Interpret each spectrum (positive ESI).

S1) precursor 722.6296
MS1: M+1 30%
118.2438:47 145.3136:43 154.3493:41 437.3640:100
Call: Ion formula C44H84NO6+; adduct and structure open. This scan alone may not settle the call. Much of the strong signal is not assigned to this ion. Observed at 19.5 min. Energy setting: 30.

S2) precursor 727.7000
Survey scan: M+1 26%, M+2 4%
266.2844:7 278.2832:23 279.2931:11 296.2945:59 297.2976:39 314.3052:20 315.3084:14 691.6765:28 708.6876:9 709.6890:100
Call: Ion formula probably C45H92NO5+. What was isolated is the M+1 isotope of that ion. Observed at 19.5 min. Energy setting: 30.

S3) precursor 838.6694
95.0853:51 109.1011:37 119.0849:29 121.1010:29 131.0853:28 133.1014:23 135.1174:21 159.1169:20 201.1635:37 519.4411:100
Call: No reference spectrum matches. No confident formula. By mass alone: 159.1169 C12H15+, 131.0853 C10H11+, 121.1010 C9H13+, 119.0849 C9H11+, 109.1011 C8H13+, 95.0853 C7H11+. The spectrum may be mixed. Observed at 19.6 min. Energy setting: 30.

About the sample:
Organism or sample type: Caenorhabditis elegans
MS platform: Thermo Orbitrap ID-X Tribrid
Time: day 1 adult
Material: whole worms (day 1 adults)
Method: positive mode lipidomics, C18
Medium: NGM plates with OP50, 51 mM NaCl
Genotype: wild type
Sample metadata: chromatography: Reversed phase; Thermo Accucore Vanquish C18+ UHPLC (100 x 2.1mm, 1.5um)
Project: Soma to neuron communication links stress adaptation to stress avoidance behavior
